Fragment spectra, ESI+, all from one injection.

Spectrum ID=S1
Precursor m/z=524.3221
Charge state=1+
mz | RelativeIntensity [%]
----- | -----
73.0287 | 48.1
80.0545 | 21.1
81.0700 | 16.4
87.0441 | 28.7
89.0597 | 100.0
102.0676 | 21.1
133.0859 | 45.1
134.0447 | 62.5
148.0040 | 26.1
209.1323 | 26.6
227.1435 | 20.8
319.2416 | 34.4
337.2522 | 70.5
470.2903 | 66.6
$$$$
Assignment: [M+H]+ of C28H45NO8; probably Asp-CA, CC(CCC(=O)NC(CC(=O)O)C(=O)O)C1CCC2C3C(O)CC4CC(O)CCC4(C)C3CC(O)C12C or a near isomer. Likely class: Steroids and steroid derivatives. Eluted at 264 s.
Fragment ions: 470.2903 = C28H40NO5+ loss of 3 H2O; 227.1435 = C16H19O+; 209.1323 = C16H17+; 134.0447 = C4H8NO4+; 87.0441 = C4H7O2+; 81.0700 = C6H9+; 73.0287 = C3H5O2+

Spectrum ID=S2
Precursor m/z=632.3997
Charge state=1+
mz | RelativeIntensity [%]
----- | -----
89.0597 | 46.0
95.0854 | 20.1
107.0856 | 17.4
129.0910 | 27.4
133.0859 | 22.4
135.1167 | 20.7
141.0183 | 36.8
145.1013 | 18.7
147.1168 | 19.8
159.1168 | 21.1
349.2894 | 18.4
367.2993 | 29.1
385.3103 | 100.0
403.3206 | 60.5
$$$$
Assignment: C32H58NO11+; most likely C32H54O11 as [M+NH4]+. No structure assigned. Likely class: Steroids and steroid derivatives. Eluted at 270 s.
Fragment ions: 403.3206 = C26H43O3+; 159.1168 = C12H15+; 147.1168 = C11H15+; 145.1013 = C11H13+; 141.0183 = C6H5O4+; 135.1167 = C10H15+; 129.0910 = C7H13O2+; 107.0856 = C8H11+; 95.0854 = C7H11+; 89.0597 = C4H9O2+

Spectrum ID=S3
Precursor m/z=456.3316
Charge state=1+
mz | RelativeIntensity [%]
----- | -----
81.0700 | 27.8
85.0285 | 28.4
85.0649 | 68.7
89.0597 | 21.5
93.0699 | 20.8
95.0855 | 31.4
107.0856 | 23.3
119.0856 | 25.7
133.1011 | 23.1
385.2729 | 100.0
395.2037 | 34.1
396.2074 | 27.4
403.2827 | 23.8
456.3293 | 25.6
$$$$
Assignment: Tentative composition C25H46NO6+. Eluted at 284 s.
Fragment ions: 456.3293 = C25H46NO6+ precursor; 403.2827 = C25H39O4+ loss of 2 H2O + NH3; 385.2729 = C25H37O3+ loss of H9NO3; 119.0856 = C9H11+; 107.0856 = C8H11+; 95.0855 = C7H11+; 93.0699 = C7H9+; 85.0649 = C5H9O+; 85.0285 = C4H5O2+; 81.0700 = C6H9+
Candidates for C25H42O6 [M+NH4]+, with the chance of each: 14% COC1(O)CCC2(C)C(CC(O)C3C2CC(O)C2(C)C(C(C)CCC(=O)O)CCC32)C1; 86% not listed

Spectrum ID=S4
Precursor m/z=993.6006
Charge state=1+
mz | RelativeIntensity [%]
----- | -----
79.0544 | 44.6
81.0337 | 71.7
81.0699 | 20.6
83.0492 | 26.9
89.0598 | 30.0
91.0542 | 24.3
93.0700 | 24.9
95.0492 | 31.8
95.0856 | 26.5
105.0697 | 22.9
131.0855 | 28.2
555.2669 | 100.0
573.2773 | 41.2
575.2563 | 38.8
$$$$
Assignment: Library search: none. No confident formula. Fragments with one fitting formula: 131.0855 C10H11+, 105.0697 C8H9+, 95.0856 C7H11+, 95.0492 C6H7O+, 93.0700 C7H9+, 91.0542 C7H7+, 89.0598 C4H9O2+, 83.0492 C5H7O+, 81.0699 C6H9+, 81.0337 C5H5O+, 79.0544 C6H7+. Commonly read as 91.0542 (benzyl or tropylium), 89.0598 (polyethylene glycol unit), though other structures fit. Eluted at 289 s.

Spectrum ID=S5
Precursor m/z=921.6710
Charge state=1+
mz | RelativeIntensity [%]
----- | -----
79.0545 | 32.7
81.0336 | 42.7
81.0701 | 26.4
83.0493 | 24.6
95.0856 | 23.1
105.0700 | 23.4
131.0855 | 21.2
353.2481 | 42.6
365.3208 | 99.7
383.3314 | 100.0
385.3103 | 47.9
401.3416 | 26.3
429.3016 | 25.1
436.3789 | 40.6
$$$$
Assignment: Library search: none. No confident formula. Fragments with one fitting formula: 131.0855 C10H11+, 105.0700 C8H9+, 95.0856 C7H11+, 83.0493 C5H7O+, 81.0701 C6H9+, 81.0336 C5H5O+, 79.0545 C6H7+. Eluted at 290 s.

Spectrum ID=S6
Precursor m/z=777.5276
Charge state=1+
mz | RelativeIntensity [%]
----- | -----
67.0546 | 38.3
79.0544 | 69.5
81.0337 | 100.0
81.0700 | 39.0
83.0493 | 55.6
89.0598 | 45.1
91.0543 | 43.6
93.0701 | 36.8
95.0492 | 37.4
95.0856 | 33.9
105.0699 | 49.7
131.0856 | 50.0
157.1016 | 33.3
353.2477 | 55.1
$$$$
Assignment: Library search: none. No confident formula. Fragments with one fitting formula: 157.1016 C12H13+, 131.0856 C10H11+, 105.0699 C8H9+, 95.0856 C7H11+, 95.0492 C6H7O+, 93.0701 C7H9+, 91.0543 C7H7+, 89.0598 C4H9O2+, 83.0493 C5H7O+, 81.0700 C6H9+, 81.0337 C5H5O+, 79.0544 C6H7+, 67.0546 C5H7+. Commonly read as 91.0543 (benzyl or tropylium), 89.0598 (polyethylene glycol unit), though other structures fit. Eluted at 292 s.

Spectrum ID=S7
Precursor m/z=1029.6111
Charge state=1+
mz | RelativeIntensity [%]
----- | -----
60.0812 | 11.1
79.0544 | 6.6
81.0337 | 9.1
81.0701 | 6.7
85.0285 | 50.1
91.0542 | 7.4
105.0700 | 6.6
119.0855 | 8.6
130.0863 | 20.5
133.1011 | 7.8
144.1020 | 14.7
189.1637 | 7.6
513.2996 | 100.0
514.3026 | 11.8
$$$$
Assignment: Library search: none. No confident formula. Fragments with one fitting formula: 144.1020 C7H14NO2+, 130.0863 C6H12NO2+, 119.0855 C9H11+, 105.0700 C8H9+, 91.0542 C7H7+, 85.0285 C4H5O2+, 81.0701 C6H9+, 81.0337 C5H5O+, 79.0544 C6H7+, 60.0812 C3H10N+. Commonly read as 85.0285 (the acylcarnitine marker), though other structures fit. Eluted at 293 s.

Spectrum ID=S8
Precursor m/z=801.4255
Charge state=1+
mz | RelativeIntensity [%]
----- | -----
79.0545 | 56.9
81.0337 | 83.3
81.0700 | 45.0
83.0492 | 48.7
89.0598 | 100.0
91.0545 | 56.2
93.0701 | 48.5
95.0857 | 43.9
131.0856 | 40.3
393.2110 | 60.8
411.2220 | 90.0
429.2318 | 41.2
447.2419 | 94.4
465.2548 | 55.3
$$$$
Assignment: Tentative composition C40H65O16+. Eluted at 335 s.
Fragment ions: 447.2419 = C18H39O12+; 429.2318 = C18H37O11+; 411.2220 = C18H35O10+; 393.2110 = C18H33O9+; 131.0856 = C10H11+; 95.0857 = C7H11+; 93.0701 = C7H9+; 91.0545 = C7H7+; 89.0598 = C4H9O2+; 83.0492 = C5H7O+; 81.0700 = C6H9+; 81.0337 = C5H5O+; 79.0545 = C6H7+

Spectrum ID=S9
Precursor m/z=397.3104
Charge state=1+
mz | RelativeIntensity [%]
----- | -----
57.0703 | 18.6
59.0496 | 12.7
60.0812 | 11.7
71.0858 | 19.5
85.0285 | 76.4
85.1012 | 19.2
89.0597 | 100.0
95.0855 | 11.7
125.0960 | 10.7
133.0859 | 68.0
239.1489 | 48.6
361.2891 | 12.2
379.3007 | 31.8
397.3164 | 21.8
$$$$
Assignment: Tentative composition C27H41O2+. This spectrum alone may not be enough to confirm it. Eluted at 364 s.
Fragment ions: 379.3007 = C27H39O+ loss of H2O; 361.2891 = C27H37+ loss of 2 H2O; 125.0960 = C8H13O+; 95.0855 = C7H11+; 85.1012 = C6H13+; 85.0285 = C4H5O2+; 71.0858 = C5H11+; 59.0496 = C3H7O+; 57.0703 = C4H9+
Candidates, with the chance of each: 8% CC(CCCC(C)C1CCC2C3=CC=C4CC(O)CCC4(C)C3CCC21C)C(=O)O as [M+H-H2O]+; 5% 3beta,7alpha-Dihydroxy-5-cholestenoate, CC(CCCC(C)C1CCC2C3C(O)C=C4CC(O)CCC4(C)C3CCC12C)C(=O)O as [M+H-2H2O]+; 87% not listed

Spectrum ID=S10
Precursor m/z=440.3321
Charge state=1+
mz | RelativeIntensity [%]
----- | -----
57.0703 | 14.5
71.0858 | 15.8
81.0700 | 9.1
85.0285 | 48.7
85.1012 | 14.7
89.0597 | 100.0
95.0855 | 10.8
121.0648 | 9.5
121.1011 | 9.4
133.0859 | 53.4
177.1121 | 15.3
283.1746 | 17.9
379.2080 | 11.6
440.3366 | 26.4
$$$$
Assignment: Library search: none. No confident formula. Fragments with one fitting formula: 121.1011 C9H13+, 121.0648 C8H9O+, 95.0855 C7H11+, 89.0597 C4H9O2+, 85.1012 C6H13+, 85.0285 C4H5O2+, 81.0700 C6H9+, 71.0858 C5H11+, 57.0703 C4H9+. Commonly read as 89.0597 (polyethylene glycol unit), though other structures fit. Eluted at 368 s.

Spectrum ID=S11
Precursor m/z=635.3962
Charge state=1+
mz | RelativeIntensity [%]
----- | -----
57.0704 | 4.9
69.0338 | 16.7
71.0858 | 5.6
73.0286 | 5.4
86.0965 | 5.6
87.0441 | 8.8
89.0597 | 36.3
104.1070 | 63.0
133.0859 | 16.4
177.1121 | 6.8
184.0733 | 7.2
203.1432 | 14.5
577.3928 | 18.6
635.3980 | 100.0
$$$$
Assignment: The ion is C30H60NaO12+. Likely class: Carboxylic acids and derivatives. This ion alone may not settle the call. Eluted at 374 s.
Fragment ions: 635.3980 = C30H60NaO12+ precursor; 203.1432 = C14H19O+; 184.0733 = C9H12O4+•; 177.1121 = C8H17O4+; 89.0597 = C4H9O2+; 87.0441 = C4H7O2+; 73.0286 = C3H5O2+; 71.0858 = C5H11+; 69.0338 = C4H5O+; 57.0704 = C4H9+

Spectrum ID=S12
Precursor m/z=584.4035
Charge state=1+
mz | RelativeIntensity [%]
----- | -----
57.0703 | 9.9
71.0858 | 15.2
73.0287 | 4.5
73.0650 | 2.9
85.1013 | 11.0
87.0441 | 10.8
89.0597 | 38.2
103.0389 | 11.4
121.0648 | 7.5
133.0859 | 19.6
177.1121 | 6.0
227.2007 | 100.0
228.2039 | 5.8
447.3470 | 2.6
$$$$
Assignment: [M+NH4]+ of C28H54O11; a weak lead is CCCCCCCCCCCC(=O)OCCOCCOCCOCCOCCOCCOCCOCC(=O)O or something close to it. Likely class: Carboxylic acids and derivatives. Eluted at 400 s.
Fragment ions: 227.2007 = C14H27O2+; 177.1121 = C8H17O4+; 121.0648 = C8H9O+; 103.0389 = C4H7O3+; 89.0597 = C4H9O2+; 87.0441 = C4H7O2+; 85.1013 = C6H13+; 73.0287 = C3H5O2+; 71.0858 = C5H11+; 57.0703 = C4H9+
Candidates for C28H54O11 [M+NH4]+, with the chance of each: 51% CCCCCCCCCCCC(=O)OCCOCCOCCOCCOCCOCCOCCOCC(=O)O; 4% CCCCCCCCCCCC(=O)OCCOC(=O)COCCOCCOCCOCCOCCOCCO (in silico); 45% not listed

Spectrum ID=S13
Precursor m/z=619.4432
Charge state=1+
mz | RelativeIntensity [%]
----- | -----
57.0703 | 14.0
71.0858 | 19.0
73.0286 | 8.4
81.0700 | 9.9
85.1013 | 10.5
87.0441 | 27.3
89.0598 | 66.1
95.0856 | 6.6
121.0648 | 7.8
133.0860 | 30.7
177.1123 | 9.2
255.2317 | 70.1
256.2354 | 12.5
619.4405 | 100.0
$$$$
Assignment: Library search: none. Ranked ion formulas (unconfirmed): C33H63O10+ 0.27. Fragments with one fitting formula: 121.0648 C8H9O+, 95.0856 C7H11+, 89.0598 C4H9O2+, 87.0441 C4H7O2+, 85.1013 C6H13+, 81.0700 C6H9+, 73.0286 C3H5O2+, 71.0858 C5H11+, 57.0703 C4H9+. Commonly read as 89.0598 (polyethylene glycol unit), though other structures fit. Eluted at 424 s.

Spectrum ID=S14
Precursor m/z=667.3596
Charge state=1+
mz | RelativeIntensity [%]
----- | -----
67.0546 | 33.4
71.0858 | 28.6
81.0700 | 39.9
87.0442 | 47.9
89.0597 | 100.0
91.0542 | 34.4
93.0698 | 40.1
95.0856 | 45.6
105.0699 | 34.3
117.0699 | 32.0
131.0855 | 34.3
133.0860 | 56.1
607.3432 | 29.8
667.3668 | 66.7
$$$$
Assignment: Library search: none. No confident formula. Fragments with one fitting formula: 131.0855 C10H11+, 117.0699 C9H9+, 105.0699 C8H9+, 95.0856 C7H11+, 93.0698 C7H9+, 91.0542 C7H7+, 89.0597 C4H9O2+, 87.0442 C4H7O2+, 81.0700 C6H9+, 71.0858 C5H11+, 67.0546 C5H7+. Commonly read as 91.0542 (benzyl or tropylium), 89.0597 (polyethylene glycol unit), though other structures fit. Eluted at 453 s.

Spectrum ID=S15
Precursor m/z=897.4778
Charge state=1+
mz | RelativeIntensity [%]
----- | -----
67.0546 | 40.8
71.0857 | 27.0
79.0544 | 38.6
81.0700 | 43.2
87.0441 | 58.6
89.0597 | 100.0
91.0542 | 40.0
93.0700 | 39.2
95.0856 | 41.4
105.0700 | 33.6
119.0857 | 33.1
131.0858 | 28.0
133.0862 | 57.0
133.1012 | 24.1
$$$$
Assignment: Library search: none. No confident formula. Fragments with one fitting formula: 131.0858 C10H11+, 119.0857 C9H11+, 105.0700 C8H9+, 95.0856 C7H11+, 93.0700 C7H9+, 91.0542 C7H7+, 89.0597 C4H9O2+, 87.0441 C4H7O2+, 81.0700 C6H9+, 79.0544 C6H7+, 71.0857 C5H11+, 67.0546 C5H7+. Commonly read as 91.0542 (benzyl or tropylium), 89.0597 (polyethylene glycol unit), though other structures fit. Eluted at 453 s.

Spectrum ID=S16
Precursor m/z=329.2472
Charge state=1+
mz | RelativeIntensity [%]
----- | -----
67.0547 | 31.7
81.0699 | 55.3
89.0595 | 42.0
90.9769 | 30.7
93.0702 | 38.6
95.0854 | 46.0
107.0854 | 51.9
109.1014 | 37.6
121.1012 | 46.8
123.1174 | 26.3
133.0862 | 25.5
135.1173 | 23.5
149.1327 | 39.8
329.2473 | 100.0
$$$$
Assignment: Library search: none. No confident formula. Fragments with one fitting formula: 149.1327 C11H17+, 135.1173 C10H15+, 123.1174 C9H15+, 121.1012 C9H13+, 109.1014 C8H13+, 107.0854 C8H11+, 95.0854 C7H11+, 93.0702 C7H9+, 89.0595 C4H9O2+, 81.0699 C6H9+, 67.0547 C5H7+. Commonly read as 89.0595 (polyethylene glycol unit), though other structures fit. Eluted at 456 s.

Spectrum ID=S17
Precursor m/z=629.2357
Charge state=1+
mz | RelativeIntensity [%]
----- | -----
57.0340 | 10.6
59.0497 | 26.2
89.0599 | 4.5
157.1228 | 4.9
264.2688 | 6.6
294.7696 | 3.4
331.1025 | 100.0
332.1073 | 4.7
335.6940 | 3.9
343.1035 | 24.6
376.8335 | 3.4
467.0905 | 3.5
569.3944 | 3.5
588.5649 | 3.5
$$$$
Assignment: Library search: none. No confident formula. Fragments with one fitting formula: 59.0497 C3H7O+, 57.0340 C3H5O+. Eluted at 521 s.

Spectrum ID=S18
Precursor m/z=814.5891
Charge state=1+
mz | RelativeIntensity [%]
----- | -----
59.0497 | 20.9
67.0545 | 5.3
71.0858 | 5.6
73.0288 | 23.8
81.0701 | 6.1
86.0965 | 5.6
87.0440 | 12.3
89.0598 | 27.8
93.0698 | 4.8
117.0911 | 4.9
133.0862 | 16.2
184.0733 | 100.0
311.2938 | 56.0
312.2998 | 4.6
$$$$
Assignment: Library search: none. No confident formula. Fragments with one fitting formula: 89.0598 C4H9O2+, 87.0440 C4H7O2+, 86.0965 C5H12N+, 81.0701 C6H9+, 73.0288 C3H5O2+, 71.0858 C5H11+, 67.0545 C5H7+, 59.0497 C3H7O+. Commonly read as 89.0598 (polyethylene glycol unit), though other structures fit. Eluted at 527 s.

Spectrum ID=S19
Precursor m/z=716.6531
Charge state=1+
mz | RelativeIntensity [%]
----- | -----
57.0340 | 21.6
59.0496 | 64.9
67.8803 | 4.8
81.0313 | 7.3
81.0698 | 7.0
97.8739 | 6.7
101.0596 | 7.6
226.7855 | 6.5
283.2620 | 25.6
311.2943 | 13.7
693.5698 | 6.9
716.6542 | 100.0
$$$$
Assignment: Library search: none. Ranked ion formulas (unconfirmed): C46H86NO4+ 0.63. Assuming C46H86NO4+: assigned ions: 311.2943 C20H39O2+, 283.2620 C18H35O2+, 101.0596 C5H9O2+, 81.0698 C6H9+, 59.0496 C3H7O+, 57.0340 C3H5O+. Eluted at 559 s.

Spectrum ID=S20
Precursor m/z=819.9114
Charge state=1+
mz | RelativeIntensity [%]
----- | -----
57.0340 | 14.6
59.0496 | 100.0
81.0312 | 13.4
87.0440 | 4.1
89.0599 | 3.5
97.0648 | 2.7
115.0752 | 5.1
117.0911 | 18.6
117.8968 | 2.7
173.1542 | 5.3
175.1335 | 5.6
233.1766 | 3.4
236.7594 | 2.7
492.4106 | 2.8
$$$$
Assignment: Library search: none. No confident formula. Fragments with one fitting formula: 173.1542 C10H21O2+, 117.0911 C6H13O2+, 115.0752 C6H11O2+, 59.0496 C3H7O+, 57.0340 C3H5O+. Eluted at 563 s.

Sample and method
Sample origin: Homo sapiens
Acquired on: Q Exactive
Study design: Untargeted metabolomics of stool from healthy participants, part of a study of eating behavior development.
Material: stool
Clinical group: healthy
Method: C18 RP-UHPLC, Q Exactive, positive mode
Extract: ethanol-water (9:1)
Study: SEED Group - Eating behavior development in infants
